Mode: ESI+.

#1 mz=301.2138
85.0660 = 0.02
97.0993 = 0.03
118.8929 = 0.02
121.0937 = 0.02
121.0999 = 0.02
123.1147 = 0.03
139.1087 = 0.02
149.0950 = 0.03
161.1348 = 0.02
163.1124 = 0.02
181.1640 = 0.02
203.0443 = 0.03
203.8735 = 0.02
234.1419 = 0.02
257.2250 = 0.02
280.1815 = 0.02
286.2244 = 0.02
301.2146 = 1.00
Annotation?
Best ion formula, uncertain: C18H30NaO2+. Eluted at 540 s.

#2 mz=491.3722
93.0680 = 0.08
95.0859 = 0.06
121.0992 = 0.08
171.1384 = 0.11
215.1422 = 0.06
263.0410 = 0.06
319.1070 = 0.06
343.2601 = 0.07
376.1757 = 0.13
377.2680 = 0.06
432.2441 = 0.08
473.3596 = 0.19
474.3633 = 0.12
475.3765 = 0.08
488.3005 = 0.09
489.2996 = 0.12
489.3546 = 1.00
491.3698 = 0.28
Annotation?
Best ion formula, uncertain: C30H51O5+. Eluted at 555 s.

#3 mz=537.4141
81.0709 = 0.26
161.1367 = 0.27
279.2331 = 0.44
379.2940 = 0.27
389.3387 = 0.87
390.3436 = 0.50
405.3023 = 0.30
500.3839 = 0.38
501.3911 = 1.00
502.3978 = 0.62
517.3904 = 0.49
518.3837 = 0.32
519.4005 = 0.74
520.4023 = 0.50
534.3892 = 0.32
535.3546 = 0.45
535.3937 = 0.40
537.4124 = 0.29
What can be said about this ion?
Best ion formula, uncertain: C32H57O6+. A better scan would help confirm this. Eluted at 564 s.

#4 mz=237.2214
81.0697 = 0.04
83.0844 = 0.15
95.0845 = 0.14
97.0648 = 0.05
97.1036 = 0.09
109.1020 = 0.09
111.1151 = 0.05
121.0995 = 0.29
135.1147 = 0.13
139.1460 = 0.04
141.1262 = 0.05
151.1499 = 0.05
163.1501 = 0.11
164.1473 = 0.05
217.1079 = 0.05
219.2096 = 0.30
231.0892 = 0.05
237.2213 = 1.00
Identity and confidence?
Composition C16H29O+; not identified further. Eluted at 558 s.

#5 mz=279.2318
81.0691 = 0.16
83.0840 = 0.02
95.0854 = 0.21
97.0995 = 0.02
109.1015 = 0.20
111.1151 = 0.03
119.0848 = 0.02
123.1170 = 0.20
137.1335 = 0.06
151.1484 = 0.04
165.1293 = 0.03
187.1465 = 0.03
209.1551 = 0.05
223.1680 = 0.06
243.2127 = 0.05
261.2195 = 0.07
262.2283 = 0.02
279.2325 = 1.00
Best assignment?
Likely the lipid FA 18:3 (C18H30O2, [M+H]+). Eluted at 539 s.
Peak assignments: 279.2325: precursor | 262.2283: C18H30O+• | 223.1680: C14H23O2+ | 151.1484: C11H19+ | 123.1170: C9H15+ | 119.0848: C9H11+ | 109.1015: C8H13+ | 95.0854: C7H11+ | 81.0691: C6H9+

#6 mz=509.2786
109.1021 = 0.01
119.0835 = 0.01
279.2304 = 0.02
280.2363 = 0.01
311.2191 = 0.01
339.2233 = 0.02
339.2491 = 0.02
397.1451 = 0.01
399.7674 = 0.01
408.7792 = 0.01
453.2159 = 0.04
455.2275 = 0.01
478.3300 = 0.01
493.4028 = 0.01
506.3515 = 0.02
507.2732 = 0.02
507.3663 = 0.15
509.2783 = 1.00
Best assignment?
Best ion formula, uncertain: C29H43NaO4P+. This ion alone may not settle the call. Eluted at 543 s.

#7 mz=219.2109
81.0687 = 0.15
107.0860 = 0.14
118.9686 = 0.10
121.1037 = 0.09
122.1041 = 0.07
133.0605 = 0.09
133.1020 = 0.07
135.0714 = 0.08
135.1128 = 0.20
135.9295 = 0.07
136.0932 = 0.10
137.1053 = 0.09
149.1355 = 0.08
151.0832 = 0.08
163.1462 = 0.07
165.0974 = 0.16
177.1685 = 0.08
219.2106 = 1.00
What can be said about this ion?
Best ion formula, uncertain: C16H27+. Eluted at 557 s.

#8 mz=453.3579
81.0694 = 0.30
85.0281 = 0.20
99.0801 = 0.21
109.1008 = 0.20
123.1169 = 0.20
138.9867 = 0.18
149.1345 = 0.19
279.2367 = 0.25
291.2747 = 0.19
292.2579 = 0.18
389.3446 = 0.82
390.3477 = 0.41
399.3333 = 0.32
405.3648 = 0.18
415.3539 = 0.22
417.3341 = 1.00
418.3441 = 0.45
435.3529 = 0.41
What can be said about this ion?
Best ion formula, uncertain: C27H49O5+. Eluted at 567 s.

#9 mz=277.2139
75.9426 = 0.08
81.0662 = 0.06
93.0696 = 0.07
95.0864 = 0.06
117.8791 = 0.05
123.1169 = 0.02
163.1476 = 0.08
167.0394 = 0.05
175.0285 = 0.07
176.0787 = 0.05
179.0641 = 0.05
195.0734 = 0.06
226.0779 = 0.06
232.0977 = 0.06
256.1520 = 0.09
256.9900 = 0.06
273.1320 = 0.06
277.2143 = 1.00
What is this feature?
Composition C16H30NaO2+; not identified further. This ion alone may not settle the call. Eluted at 557 s.

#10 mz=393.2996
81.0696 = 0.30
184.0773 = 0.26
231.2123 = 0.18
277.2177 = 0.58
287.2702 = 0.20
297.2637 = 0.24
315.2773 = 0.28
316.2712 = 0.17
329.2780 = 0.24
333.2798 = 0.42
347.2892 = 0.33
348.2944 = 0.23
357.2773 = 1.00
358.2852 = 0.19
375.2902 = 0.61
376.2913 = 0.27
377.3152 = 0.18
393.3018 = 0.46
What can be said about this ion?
Composition C24H41O4+; not identified further. Eluted at 550 s.

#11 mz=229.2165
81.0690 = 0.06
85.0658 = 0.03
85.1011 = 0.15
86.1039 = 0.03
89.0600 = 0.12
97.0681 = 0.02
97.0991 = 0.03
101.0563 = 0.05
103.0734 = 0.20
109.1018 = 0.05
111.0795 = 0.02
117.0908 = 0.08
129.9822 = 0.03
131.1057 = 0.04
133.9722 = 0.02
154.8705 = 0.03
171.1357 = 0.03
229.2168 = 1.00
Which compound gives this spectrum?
Likely formula C14H28O2 ([M+H]+, ion C14H29O2+). Class: Fatty Acyls. A better scan would help confirm this. Eluted at 540 s.
Peak assignments: 229.2168: precursor | 131.1057: C7H15O2+ | 117.0908: C6H13O2+ | 111.0795: C7H11O+ | 109.1018: C8H13+ | 85.1011: C6H13+ | 81.0690: C6H9+
Ranked candidates for C14H28O2 [M+H]+: Ethyl dodecanoate, CCCCCCCCCCCC(=O)OCC, p=0.07 | Myristic acid, CCCCCCCCCCCCCC(=O)O, p=0.07 | other, p=0.86

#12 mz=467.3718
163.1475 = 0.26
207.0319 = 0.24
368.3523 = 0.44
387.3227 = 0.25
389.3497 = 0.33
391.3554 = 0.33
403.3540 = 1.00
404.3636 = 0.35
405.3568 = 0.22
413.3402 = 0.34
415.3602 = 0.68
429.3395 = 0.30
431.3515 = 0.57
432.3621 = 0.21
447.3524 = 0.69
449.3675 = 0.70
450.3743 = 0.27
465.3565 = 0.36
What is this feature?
Best ion formula, uncertain: C28H51O5+. A better scan would help confirm this. Eluted at 552 s.

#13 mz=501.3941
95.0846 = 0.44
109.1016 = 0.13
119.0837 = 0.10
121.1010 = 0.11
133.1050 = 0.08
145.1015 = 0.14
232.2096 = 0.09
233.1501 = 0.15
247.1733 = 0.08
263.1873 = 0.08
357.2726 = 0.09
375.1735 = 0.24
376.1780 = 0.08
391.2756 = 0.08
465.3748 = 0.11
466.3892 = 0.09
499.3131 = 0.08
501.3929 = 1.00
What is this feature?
Composition C32H53O4+; not identified further. Eluted at 553 s.

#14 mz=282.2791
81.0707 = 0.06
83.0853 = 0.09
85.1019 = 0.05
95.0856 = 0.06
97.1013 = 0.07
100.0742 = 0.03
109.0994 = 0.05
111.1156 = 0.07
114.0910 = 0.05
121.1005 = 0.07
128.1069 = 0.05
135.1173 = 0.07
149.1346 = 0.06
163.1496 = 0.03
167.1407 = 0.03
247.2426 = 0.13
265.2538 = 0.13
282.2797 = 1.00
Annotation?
Composition C18H36NO+; not identified further. Class: Fatty Acyls. Eluted at 566 s.
Peak assignments: 282.2797: precursor | 247.2426: C18H31+ | 135.1173: C10H15+ | 128.1069: C7H14NO+ | 121.1005: C9H13+ | 114.0910: C6H12NO+ | 97.1013: C7H13+ | 95.0856: C7H11+ | 85.1019: C6H13+ | 83.0853: C6H11+ | 81.0707: C6H9+

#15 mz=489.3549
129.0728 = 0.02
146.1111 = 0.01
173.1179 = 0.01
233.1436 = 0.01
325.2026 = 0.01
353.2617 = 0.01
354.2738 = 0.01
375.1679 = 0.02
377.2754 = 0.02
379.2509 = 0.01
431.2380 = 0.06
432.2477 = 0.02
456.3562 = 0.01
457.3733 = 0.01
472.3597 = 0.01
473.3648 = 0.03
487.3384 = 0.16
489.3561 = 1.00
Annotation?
Best ion formula, uncertain: C28H50NaO5+. A better scan would help confirm this. Eluted at 562 s.

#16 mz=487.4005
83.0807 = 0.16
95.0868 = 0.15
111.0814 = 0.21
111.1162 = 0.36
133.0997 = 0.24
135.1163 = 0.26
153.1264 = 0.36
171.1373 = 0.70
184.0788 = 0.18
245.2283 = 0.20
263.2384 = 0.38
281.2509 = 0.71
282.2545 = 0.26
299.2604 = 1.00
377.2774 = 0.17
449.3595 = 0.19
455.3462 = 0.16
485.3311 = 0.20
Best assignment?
Best ion formula, uncertain: C28H55O6+. A better scan would help confirm this. Eluted at 569 s.

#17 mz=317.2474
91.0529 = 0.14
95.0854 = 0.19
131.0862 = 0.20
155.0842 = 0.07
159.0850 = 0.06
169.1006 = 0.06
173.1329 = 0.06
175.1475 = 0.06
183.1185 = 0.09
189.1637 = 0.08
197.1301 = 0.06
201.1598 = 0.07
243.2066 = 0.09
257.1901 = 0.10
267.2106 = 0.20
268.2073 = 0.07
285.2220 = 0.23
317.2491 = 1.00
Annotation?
Fragments with one fitting formula: 95.0854 C7H11+. Eluted at 540 s.

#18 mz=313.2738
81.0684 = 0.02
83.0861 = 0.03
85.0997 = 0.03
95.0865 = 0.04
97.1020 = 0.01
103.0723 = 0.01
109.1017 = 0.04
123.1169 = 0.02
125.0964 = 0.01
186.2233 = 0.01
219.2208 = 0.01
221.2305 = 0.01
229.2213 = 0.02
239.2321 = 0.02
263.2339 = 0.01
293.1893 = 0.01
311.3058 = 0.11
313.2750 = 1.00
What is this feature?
Composition C19H37O3+; not identified further. Eluted at 563 s.

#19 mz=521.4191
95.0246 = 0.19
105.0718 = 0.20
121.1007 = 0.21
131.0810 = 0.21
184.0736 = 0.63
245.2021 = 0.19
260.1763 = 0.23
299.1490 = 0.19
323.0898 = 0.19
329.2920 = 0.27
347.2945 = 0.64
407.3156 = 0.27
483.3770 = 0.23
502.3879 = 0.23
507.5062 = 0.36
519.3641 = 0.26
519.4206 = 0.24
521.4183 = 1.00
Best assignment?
Fragments with one fitting formula: 131.0810 C5H11N2O2+, 121.1007 C9H13+. Eluted at 549 s.

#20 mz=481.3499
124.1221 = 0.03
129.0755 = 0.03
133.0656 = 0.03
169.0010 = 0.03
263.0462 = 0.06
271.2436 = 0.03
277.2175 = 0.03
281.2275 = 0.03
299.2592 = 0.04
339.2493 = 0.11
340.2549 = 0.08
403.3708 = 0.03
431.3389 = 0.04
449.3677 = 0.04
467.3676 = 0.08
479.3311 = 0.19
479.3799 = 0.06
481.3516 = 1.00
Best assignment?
Best ion formula, uncertain: C26H50NaO6+. A better scan would help confirm this. Eluted at 543 s.

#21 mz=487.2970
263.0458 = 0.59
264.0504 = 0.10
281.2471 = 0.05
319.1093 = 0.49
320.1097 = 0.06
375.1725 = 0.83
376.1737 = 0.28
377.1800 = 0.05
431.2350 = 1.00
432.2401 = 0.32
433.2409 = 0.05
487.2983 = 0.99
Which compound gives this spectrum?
[M+H]+ of C29H43O4P; best candidate, uncertain: CC(C)(C)c1cc2c(c(C(C)(C)C)c1)OP(=O)(O)Oc1c(cc(C(C)(C)C)cc1C(C)(C)C)C2. Class: Organic phosphoric acids and derivatives. Eluted at 546 s.
Peak assignments: 487.2983: precursor | 431.2350: C25H36O4P+ | 375.1725: C21H28O4P+ | 319.1093: C17H20O4P+ | 263.0458: C13H12O4P+
Ranked candidates for C29H43O4P [M+H]+: CC(C)(C)c1cc2c(c(C(C)(C)C)c1)OP(=O)(O)Oc1c(cc(C(C)(C)C)cc1C(C)(C)C)C2, p=0.56 | COP1(=O)Oc2c(cc(C(C)(C)C)cc2C(C)(C)C)-c2cc(C(C)(C)C)cc(C(C)(C)C)c2O1, p=0.03 | CC(C)(C)c1cc(C(C)(C)C)c2cc1Cc1cc(c(C(C)(C)C)cc1C(C)(C)C)OP(=O)(O)O2, p=0.03 | other, p=0.38

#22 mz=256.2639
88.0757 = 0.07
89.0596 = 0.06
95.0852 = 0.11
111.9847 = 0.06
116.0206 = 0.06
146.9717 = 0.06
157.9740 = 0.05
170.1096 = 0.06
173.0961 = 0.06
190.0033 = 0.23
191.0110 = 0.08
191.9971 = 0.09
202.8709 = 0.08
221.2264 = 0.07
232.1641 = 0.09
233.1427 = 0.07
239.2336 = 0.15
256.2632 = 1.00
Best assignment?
Composition C16H34NO+; not identified further. A better scan would help confirm this. Eluted at 552 s.

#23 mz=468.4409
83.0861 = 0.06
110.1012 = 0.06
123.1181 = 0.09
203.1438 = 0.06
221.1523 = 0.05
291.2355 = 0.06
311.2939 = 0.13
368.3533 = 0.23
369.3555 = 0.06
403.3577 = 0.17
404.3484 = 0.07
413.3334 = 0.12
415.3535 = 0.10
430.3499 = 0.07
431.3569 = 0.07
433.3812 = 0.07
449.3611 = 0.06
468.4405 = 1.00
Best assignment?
Best ion formula, uncertain: C29H58NO3+. Eluted at 547 s.

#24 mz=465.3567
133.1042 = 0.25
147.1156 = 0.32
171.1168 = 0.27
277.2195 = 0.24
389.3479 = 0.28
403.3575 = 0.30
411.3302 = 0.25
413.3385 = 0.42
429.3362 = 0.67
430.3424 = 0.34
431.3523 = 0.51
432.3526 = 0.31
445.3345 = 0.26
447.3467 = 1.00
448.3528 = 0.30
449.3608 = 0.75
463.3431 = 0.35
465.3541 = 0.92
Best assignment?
Best ion formula, uncertain: C28H49O5+. Eluted at 544 s.

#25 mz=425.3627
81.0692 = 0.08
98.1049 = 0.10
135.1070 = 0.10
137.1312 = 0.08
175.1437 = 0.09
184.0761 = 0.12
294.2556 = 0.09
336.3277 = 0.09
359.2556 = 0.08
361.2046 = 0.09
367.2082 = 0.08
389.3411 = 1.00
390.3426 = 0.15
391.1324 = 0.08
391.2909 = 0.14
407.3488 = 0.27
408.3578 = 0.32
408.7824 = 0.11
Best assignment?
Best ion formula, uncertain: C26H49O4+. Eluted at 545 s.
Peak assignments: 389.3411: C26H45O2+ | 81.0692: C6H9+

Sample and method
Species: Homo sapiens
Instrument: maXis 4G
Preparation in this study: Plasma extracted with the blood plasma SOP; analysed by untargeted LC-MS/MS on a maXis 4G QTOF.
Clinical group: liver cirrhosis
Material: blood plasma
Dataset: Nobel twin study blood plasma
Accession: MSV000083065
